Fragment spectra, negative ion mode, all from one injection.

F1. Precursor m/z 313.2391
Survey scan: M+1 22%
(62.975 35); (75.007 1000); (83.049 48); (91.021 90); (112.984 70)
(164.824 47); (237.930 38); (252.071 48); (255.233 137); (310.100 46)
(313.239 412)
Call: Likely formula C18H34O4 ([M-H]-, ion C18H33O4-). RT = 1475 s CE 21.5.

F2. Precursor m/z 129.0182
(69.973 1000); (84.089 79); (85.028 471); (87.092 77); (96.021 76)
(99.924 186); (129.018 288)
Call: Likely inorganic or metal-containing ion. A better scan would help confirm this. Estimated probability 0.78. The spectrum may be mixed. RT = 1476 s CE 21.5.

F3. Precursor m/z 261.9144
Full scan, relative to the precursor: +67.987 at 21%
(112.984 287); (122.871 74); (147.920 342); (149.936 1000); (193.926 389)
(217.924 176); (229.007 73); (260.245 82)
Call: Likely inorganic or metal-containing ion. Estimated probability 0.80. RT = 1476 s CE 21.5.

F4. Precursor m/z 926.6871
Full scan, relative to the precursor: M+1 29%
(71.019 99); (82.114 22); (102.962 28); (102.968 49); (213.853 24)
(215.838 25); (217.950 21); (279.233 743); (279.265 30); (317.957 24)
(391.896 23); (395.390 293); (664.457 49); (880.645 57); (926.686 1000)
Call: Likely the lipid PS 46:2 (C52H98NO10P, [M-H]-). Estimated probability 0.82. RT = 1476 s CE 21.5.
Peak assignments: 279.233 C18H31O2- | 395.390 C26H51O2- | 664.457 C34H67NO9P- | 880.645 C50H91NO9P- (C2H6O lost) | 926.686 C52H97NO10P- precursor

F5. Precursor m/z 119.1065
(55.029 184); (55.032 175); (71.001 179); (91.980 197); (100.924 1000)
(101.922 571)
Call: Likely inorganic or metal-containing ion. A better scan would help confirm this. Estimated probability 0.78. The spectrum may be mixed. RT = 1477 s CE 21.5.

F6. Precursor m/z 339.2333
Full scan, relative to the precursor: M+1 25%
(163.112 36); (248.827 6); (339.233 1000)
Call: [M-H]- of C23H32O2, probably 2,2`-Methylenebis(6-tert-butyl-p-cresol), Cc1cc(Cc2cc(C)cc(C(C)(C)C)c2O)c(O)c(C(C)(C)C)c1. RT = 1477 s CE 21.5.

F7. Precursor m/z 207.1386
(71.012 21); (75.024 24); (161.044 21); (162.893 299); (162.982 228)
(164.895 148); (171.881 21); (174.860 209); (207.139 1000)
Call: Likely inorganic or metal-containing ion. Estimated probability 0.80. The spectrum may be mixed. RT = 1478 s CE 21.5.

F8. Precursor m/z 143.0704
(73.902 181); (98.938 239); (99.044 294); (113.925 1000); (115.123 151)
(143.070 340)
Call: Likely inorganic or metal-containing ion. A better scan would help confirm this. Estimated probability 0.78. The spectrum may be mixed. RT = 1478 s CE 21.5.

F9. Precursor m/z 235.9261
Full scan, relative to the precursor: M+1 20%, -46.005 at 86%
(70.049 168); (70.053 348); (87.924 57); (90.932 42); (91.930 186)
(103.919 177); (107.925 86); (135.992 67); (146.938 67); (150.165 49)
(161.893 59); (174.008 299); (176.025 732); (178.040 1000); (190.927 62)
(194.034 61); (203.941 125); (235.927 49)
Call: Likely inorganic or metal-containing ion. A better scan would help confirm this. Estimated probability 0.78. RT = 1479 s CE 21.5.

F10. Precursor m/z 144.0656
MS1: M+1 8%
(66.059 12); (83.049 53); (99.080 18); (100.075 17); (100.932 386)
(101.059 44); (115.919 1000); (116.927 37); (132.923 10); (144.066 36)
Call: Likely inorganic or metal-containing ion. Estimated probability 0.80. RT = 1479 s CE 21.5.

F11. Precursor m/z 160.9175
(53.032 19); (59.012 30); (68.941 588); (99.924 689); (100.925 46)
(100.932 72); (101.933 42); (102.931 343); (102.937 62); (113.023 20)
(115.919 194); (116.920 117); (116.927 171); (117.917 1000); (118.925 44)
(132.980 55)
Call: Likely inorganic or metal-containing ion. Estimated probability 0.80. The spectrum may be mixed. RT = 1479 s CE 21.5.

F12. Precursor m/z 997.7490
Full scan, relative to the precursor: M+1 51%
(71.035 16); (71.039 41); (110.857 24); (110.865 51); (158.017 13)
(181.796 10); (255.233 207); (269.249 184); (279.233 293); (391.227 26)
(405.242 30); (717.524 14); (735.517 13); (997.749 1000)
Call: Likely formula C57H107O11P ([M-H]-, ion C57H106O11P-). Estimated probability 0.80. RT = 1480 s CE 21.5.
Peak assignments: 255.233 C16H31O2- | 269.249 C17H33O2- | 279.233 C18H31O2- | 391.227 C26H31O3- | 405.242 C20H38O6P- | 735.517 C39H76O10P- | 997.749 C57H106O11P- precursor
Possible structures for C57H107O11P [M-H]- (probability): CCCCCC=CCC=CCCCCCCCC(=O)OC(COC(=O)CCCCCCCCCCCCCCC)COP(=O)(O)OCC(O)COC(=O)CCCCCCCCCCCCCCCC (in silico) (12%) | CCCCCC=CCC=CCCCCCCCC(=O)OC(COC(=O)CCCCCCCCCCCCCCCC)COP(=O)(O)OCC(O)COC(=O)CCCCCCCCCCCCCCC (in silico) (5%) | CCCCCC=CCC=CCCCCCCCC(=O)OC(COC(=O)CCCCCCCCCCCCCCCC)COP(=O)(O)OCC(CO)OC(=O)CCCCCCCCCCCCCCC (in silico) (3%) | other (80%)

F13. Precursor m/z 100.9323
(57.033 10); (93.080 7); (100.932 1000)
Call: Likely inorganic or metal-containing ion. A better scan would help confirm this. Estimated probability 0.78. RT = 1480 s CE 21.5.

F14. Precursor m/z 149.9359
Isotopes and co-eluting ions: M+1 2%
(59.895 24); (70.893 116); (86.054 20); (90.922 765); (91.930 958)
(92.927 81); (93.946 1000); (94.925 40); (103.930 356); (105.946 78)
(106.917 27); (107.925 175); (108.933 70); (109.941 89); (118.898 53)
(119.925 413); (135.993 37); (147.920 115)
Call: Likely inorganic or metal-containing ion. Estimated probability 0.80. RT = 1480 s CE 21.5.

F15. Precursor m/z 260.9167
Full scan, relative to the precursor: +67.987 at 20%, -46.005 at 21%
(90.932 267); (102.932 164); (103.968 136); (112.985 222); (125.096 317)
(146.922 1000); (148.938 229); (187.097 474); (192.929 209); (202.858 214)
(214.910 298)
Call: Likely inorganic or metal-containing ion. Estimated probability 0.80. RT = 1481 s CE 21.5.

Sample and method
Source: Solanum lycopersicum
Acquired on: Thermo Q Exactive Plus Orbitrap
Sample metadata: treatment: control (no waterlogging); strain: Moneymaker; material: roots; method: C30 reversed phase, negative mode; extract: isopropanol/chloroform/methanol lipid extraction; chromatography: Reversed phase; Thermo Accucore C30 (150 x 2.1mm,2.6um)
Project: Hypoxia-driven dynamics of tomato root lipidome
